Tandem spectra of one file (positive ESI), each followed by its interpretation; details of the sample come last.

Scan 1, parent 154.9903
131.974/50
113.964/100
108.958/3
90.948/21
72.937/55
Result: Likely inorganic or metal-containing ion. Confidence 0.80. RT 85 s.

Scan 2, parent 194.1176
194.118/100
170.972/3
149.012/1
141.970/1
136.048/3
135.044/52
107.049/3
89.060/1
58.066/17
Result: [M]+ of C11H16NO2; best candidate, uncertain: (4-carboxyphenyl)methyl-trimethylazanium, C[N+](C)(C)Cc1ccc(C(=O)O)cc1. Confidence 0.57. RT 94 s.
Annotated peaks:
  194.118 C11H16NO2+ (precursor)
  135.044 C8H7O2+ (loss of C3H9N)
  107.049 C7H7O+ (loss of C4H9NO)
  58.066 C3H8N+ (loss of C8H8O2)
Structure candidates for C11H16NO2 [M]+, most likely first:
  (4-carboxyphenyl)methyl-trimethylazanium, C[N+](C)(C)Cc1ccc(C(=O)O)cc1 0.57
  (3-carboxyphenyl)methyl-trimethylazanium, C[N+](C)(C)Cc1cccc(C(=O)O)c1 0.06
  something else 0.37

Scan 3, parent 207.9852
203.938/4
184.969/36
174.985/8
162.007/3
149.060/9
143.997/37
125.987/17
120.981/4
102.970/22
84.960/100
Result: Likely inorganic or metal-containing ion. Confidence 0.80. RT 79 s.

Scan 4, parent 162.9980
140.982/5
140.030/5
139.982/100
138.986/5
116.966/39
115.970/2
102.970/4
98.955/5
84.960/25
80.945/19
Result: Likely inorganic or metal-containing ion. Confidence 0.80. RT 102 s.

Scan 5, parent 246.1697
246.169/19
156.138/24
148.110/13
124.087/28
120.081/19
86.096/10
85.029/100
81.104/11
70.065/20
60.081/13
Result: Tentative composition C12H24NO4+. Confidence 0.75. RT 84 s.
Annotated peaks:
  246.169 C12H24NO4+ (precursor)
  156.138 C9H18NO+ (loss of C3H6O3)
  120.081 C8H10N+ (loss of C4H14O4)
  86.096 C5H12N+ (loss of C7H12O4)
  85.029 C4H5O2+ (loss of C8H19NO2)
  70.065 C4H8N+ (loss of C8H16O4)
  60.081 C3H10N+ (loss of C9H14O4)

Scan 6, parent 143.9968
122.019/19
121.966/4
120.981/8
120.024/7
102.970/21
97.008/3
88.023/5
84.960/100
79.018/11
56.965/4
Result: Likely inorganic or metal-containing ion. A better scan would help confirm this. Confidence 0.71. RT 96 s.

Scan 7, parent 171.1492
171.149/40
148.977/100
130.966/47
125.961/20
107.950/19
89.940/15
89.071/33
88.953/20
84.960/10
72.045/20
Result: Tentative composition C9H19N2O+. Much of the strong signal is not assigned to this ion. RT 97 s.

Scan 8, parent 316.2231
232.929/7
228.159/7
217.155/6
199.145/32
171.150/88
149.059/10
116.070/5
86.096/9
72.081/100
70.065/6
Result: Likely CC(C)C(N)C(=O)NC(C(=O)NC(C(=O)O)C(C)C)C(C)C or a close isomer (C15H29N3O4, [M+H]+). Class: Polypeptides. Confidence 0.70. RT 100 s.
Annotated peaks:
  228.159 C12H22NO3+ (loss of C3H8N2O)
  217.155 C10H21N2O3+ (loss of C5H9NO)
  199.145 C10H19N2O2+ (loss of C5H11NO2)
  171.150 C9H19N2O+ (loss of C6H11NO3)
  149.059 C9H9O2+ (loss of C6H21N3O2)
  116.070 C5H10NO2+
  86.096 C5H12N+
  72.081 C4H10N+
  70.065 C4H8N+
Structure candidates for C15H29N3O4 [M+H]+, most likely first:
  CC(C)C(N)C(=O)NC(C(=O)NC(C(=O)O)C(C)C)C(C)C 0.70
  something else 0.30

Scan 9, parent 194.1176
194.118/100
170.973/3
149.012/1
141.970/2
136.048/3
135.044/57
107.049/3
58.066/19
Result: [M]+ of C11H16NO2; best candidate, uncertain: (4-carboxyphenyl)methyl-trimethylazanium, C[N+](C)(C)Cc1ccc(C(=O)O)cc1. Confidence 0.57. RT 104 s.
Annotated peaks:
  194.118 C11H16NO2+ (precursor)
  135.044 C8H7O2+ (loss of C3H9N)
  107.049 C7H7O+ (loss of C4H9NO)
  58.066 C3H8N+ (loss of C8H8O2)
Structure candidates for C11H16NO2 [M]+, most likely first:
  (4-carboxyphenyl)methyl-trimethylazanium, C[N+](C)(C)Cc1ccc(C(=O)O)cc1 0.57
  (3-carboxyphenyl)methyl-trimethylazanium, C[N+](C)(C)Cc1cccc(C(=O)O)c1 0.06
  something else 0.37

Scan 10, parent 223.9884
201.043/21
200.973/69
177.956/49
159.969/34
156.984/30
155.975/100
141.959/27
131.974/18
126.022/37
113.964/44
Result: Likely inorganic or metal-containing ion. Confidence 0.80. RT 99 s.

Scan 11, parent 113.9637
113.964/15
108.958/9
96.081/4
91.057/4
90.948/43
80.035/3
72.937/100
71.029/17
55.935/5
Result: Reads as iron adduct ion (FeC2H4NO+). Confidence 0.97. RT 91 s.

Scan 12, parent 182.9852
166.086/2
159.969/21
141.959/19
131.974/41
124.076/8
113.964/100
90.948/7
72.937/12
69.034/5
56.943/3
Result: Likely inorganic or metal-containing ion. Confidence 0.80. RT 90 s.

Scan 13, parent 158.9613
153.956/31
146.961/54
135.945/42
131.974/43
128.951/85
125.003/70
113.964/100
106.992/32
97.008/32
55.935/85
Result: Likely inorganic or metal-containing ion. Confidence 0.80. RT 100 s.

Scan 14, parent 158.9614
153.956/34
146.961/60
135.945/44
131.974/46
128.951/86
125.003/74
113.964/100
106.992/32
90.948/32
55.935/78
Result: Likely inorganic or metal-containing ion. Confidence 0.80. RT 79 s.

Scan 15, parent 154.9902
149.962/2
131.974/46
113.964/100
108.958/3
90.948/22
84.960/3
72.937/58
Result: Likely inorganic or metal-containing ion. Confidence 0.80. RT 96 s.

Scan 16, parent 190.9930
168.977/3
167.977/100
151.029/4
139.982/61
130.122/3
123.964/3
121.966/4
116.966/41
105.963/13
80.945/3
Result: Likely inorganic or metal-containing ion. Confidence 0.80. RT 106 s.

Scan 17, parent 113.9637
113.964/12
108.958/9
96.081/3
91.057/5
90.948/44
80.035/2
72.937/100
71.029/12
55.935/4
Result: Reads as iron adduct ion (FeC2H4NO+). Confidence 0.97. RT 79 s.

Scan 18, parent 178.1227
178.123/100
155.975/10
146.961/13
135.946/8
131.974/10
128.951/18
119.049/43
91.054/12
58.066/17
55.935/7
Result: Likely trimethyl(phenacyl)azanium, C[N+](C)(C)CC(=O)c1ccccc1 (C11H16NO, [M]+). RT 82 s.

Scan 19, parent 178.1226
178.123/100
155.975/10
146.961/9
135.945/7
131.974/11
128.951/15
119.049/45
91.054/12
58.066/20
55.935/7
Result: Composition C11H16NO+; not identified further. RT 103 s.

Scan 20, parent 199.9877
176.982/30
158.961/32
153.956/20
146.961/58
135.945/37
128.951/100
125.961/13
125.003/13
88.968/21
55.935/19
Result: Likely inorganic or metal-containing ion. Confidence 0.80. RT 98 s.

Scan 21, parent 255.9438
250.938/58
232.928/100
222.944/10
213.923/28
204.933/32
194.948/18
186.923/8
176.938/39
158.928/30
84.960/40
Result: Likely inorganic or metal-containing ion. Confidence 0.80. RT 99 s.

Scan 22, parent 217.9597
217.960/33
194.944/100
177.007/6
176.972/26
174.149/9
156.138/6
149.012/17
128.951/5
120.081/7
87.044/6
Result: Likely inorganic or metal-containing ion. Confidence 0.80. RT 82 s.

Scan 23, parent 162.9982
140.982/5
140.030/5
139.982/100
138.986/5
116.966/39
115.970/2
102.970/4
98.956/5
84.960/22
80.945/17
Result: Likely inorganic or metal-containing ion. Confidence 0.80. RT 91 s.

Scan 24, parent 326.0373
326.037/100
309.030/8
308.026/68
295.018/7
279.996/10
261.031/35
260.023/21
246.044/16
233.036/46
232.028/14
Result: Likely Urothion, CSc1c(C(O)CO)sc2nc3nc(N)[nH]c(=O)c3nc12 (C11H11N5O3S2, [M+H]+). Class: Pteridines and derivatives. Confidence 0.77. RT 94 s.
Annotated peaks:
  326.037 C11H12N5O3S2+ (precursor)
  308.026 C11H10N5O2S2+ (loss of H2O)
  295.018 C10H9N5O2S2+•
  279.996 C9H6N5O2S2+ (loss of C2H6O)
  261.031 C10H7N5O2S+•
  260.023 C10H6N5O2S+ (loss of CH6OS)
  246.044 C10H8N5OS+ (loss of CH4O2S)
  233.036 C9H7N5OS+•
  232.028 C9H6N5OS+ (loss of C2H6O2S)
Structure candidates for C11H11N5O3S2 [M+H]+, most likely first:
  Urothion, CSc1c(C(O)CO)sc2nc3nc(N)[nH]c(=O)c3nc12 0.77
  something else 0.23

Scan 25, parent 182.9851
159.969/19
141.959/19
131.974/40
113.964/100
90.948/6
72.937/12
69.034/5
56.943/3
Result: Likely inorganic or metal-containing ion. Confidence 0.80. RT 100 s.

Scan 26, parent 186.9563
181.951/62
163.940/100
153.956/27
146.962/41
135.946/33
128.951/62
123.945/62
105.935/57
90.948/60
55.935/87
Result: Likely inorganic or metal-containing ion. Confidence 0.80. RT 78 s.

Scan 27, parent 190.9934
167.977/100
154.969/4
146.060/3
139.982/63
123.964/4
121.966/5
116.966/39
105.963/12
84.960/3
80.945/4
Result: Likely inorganic or metal-containing ion. Confidence 0.80. RT 85 s.

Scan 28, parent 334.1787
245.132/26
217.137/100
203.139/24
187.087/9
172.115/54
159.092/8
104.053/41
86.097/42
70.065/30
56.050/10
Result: [M+H]+ of C14H27N3O4S; a weak lead is Met-Leu-Ala, CSCCC(N)C(=O)NC(CC(C)C)C(=O)NC(C)C(=O)O or something close to it. Confidence 0.51. RT 81 s.
Annotated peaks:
  245.132 C11H21N2O2S+ (loss of C3H7NO2)
  217.137 C10H21N2OS+ (loss of C4H7NO3)
  203.139 C9H19N2O3+ (loss of C5H9NOS)
  187.087 C11H11N2O+ (loss of C3H17NO3S)
  172.115 C9H18NS+ (loss of C5H10N2O4)
  159.092 C10H11N2+ (loss of C4H17NO4S)
  104.053 C4H10NS+
  86.097 C5H12N+
  70.065 C4H8N+
  56.050 C3H6N+
Structure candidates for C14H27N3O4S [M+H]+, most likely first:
  Met-Leu-Ala, CSCCC(N)C(=O)NC(CC(C)C)C(=O)NC(C)C(=O)O 0.13
  Met-Ile-Ala, CCC(C)C(NC(=O)C(N)CCSC)C(=O)NC(C)C(=O)O 0.09
  something else 0.78

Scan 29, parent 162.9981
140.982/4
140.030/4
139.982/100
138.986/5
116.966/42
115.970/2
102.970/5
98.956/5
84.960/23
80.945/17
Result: Likely inorganic or metal-containing ion. Confidence 0.80. RT 81 s.

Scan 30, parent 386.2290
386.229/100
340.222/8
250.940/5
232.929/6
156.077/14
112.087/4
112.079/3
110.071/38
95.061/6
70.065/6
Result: Tentative composition C18H32N3O6+. Class: Carboxylic acids and derivatives. Confidence 0.62. RT 96 s.
Annotated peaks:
  386.229 C18H32N3O6+ (precursor)
  340.222 C17H30N3O4+ (loss of CH2O2)
  156.077 C6H10N3O2+
  112.087 C5H10N3+
  110.071 C5H8N3+
  95.061 C5H7N2+
  70.065 C4H8N+

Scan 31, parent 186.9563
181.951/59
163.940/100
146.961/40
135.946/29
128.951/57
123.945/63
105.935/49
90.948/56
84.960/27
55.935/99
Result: Likely inorganic or metal-containing ion. Confidence 0.80. RT 103 s.

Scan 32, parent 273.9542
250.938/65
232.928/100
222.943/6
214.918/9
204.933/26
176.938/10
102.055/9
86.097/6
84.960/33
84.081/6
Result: Likely inorganic or metal-containing ion. Confidence 0.80. RT 106 s.

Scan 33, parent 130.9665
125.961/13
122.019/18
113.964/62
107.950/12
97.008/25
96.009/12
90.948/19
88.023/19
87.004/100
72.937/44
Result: Reads as iron adduct ion (FeC2H5NO2+). Confidence 0.97. RT 95 s.

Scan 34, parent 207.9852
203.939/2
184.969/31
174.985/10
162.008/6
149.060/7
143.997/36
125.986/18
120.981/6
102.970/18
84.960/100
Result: Likely inorganic or metal-containing ion. Confidence 0.80. RT 103 s.

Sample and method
Organism or sample type: Mus musculus
Acquired on: Q Exactive
Preparation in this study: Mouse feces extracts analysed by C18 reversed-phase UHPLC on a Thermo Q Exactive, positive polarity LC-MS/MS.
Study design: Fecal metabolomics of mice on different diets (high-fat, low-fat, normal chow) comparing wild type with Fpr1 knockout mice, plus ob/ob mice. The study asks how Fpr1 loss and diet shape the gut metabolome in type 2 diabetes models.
Material: feces
Medium: high-fat diet
Dataset: SEED - Fpr1
Keywords: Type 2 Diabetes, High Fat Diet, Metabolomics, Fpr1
